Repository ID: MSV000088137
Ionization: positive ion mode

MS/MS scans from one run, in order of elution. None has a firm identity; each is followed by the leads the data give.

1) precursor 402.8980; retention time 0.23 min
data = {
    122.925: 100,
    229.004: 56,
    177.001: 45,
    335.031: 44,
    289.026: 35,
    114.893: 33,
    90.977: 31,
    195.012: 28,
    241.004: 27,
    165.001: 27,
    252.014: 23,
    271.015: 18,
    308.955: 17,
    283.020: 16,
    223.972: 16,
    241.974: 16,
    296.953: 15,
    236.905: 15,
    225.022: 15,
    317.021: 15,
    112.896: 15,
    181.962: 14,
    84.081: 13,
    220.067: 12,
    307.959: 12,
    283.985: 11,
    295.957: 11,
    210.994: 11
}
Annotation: By mass alone: 84.081 C5H10N+.

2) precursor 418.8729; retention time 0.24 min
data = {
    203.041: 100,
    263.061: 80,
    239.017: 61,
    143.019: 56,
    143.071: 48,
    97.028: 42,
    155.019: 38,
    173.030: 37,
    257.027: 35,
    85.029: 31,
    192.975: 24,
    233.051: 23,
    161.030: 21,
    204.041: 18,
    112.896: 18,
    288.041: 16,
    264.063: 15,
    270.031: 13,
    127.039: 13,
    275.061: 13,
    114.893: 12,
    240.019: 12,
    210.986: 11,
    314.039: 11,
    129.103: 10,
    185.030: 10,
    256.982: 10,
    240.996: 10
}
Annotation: By mass alone: 143.071 C7H11O3+, 129.103 C6H13N2O+, 127.039 C6H7O3+, 97.028 C5H5O2+, 85.029 C4H5O2+.

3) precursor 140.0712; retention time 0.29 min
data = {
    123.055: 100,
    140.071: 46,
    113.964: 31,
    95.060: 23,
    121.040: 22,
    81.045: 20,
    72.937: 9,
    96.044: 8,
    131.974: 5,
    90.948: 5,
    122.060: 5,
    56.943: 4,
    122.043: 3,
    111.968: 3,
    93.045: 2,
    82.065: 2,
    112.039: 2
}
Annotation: Ion formula probably C7H10NO2+. This spectrum alone may not be enough to confirm it. Some main peaks are unassigned, so the spectrum may be mixed.

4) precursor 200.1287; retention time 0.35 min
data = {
    200.129: (100, "C10H18NO3+ precursor"),
    154.123: (65, "C9H16NO+"),
    127.050: 60,
    171.088: 40,
    182.093: 25,
    156.065: (21, "C7H10NO3+"),
    142.087: (21, "C7H12NO2+"),
    86.060: (19, "C4H8NO+"),
    84.044: (16, "C4H6NO+"),
    70.065: (16, "C4H8N+"),
    182.118: (14, "C10H16NO2+"),
    128.071: (14, "C6H10NO2+"),
    86.096: (12, "C5H12N+"),
    112.076: (11, "C6H10NO+"),
    131.975: 11,
    84.081: (11, "C5H10N+"),
    154.086: (10, "C8H12NO2+"),
    114.066: 9,
    182.082: 9,
    124.076: (9, "C7H10NO+"),
    172.091: 8,
    159.076: 8,
    184.097: 8,
    184.134: 8,
    130.087: (8, "C6H12NO2+"),
    87.044: (8, "C4H7O2+"),
    155.082: 8,
    90.055: (7, "C3H8NO2+")
}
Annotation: Likely formula C10H17NO3 ([M+H]+, ion C10H18NO3+). (p = 0.79)

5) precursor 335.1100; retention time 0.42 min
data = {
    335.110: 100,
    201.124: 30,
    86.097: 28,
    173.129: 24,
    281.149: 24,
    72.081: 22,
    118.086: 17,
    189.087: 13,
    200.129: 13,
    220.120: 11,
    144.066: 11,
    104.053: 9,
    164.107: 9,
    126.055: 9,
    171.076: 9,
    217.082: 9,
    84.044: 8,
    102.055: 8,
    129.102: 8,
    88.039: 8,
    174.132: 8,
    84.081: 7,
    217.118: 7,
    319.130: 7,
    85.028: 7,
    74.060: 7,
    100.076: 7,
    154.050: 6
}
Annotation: By mass alone: 173.129 C8H17N2O2+, 171.076 C7H11N2O3+, 164.107 C10H14NO+, 154.050 C7H8NO3+, 144.066 C6H10NO3+, 129.102 C6H13N2O+, 126.055 C6H8NO2+, 118.086 C5H12NO2+, 102.055 C4H8NO2+, 100.076 C5H10NO+, 88.039 C3H6NO2+, 86.097 C5H12N+, 85.028 C4H5O2+, 84.081 C5H10N+, 84.044 C4H6NO+, 74.060 C3H8NO+, 72.081 C4H10N+.

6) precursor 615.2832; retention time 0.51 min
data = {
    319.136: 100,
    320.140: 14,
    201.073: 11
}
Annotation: No annotation.

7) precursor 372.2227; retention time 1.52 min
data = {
    143.070: (100, "C7H11O3+"),
    85.028: (36, "C4H5O2+"),
    113.060: (19, "C6H9O2+"),
    185.081: (18, "C9H13O4+"),
    87.044: (17, "C4H7O2+"),
    129.103: 14,
    90.977: 13,
    167.070: (11, "C9H11O3+"),
    101.060: (11, "C5H9O2+"),
    144.074: 10,
    59.050: (10, "C3H7O+"),
    81.034: (10, "C5H5O+"),
    86.096: 8,
    171.103: 8,
    240.065: 8,
    342.926: 7,
    114.889: 7,
    83.982: 7,
    74.917: 7,
    70.096: 6,
    58.972: 5
}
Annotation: Ion formula probably C15H34NO9+. (p = 0.64).
Possible structures for C15H30O9 [M+NH4]+ (probability): CC(O)COCC1OC(O)C(OCC(C)O)C(OCC(C)O)C1O: 0.14 | not listed: 0.86

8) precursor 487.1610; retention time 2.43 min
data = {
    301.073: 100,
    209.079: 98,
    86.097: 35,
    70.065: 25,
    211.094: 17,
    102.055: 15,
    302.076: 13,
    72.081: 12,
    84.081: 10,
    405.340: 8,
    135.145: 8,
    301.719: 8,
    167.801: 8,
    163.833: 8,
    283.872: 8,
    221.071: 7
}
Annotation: By mass alone: 102.055 C4H8NO2+, 86.097 C5H12N+, 84.081 C5H10N+, 72.081 C4H10N+, 70.065 C4H8N+.
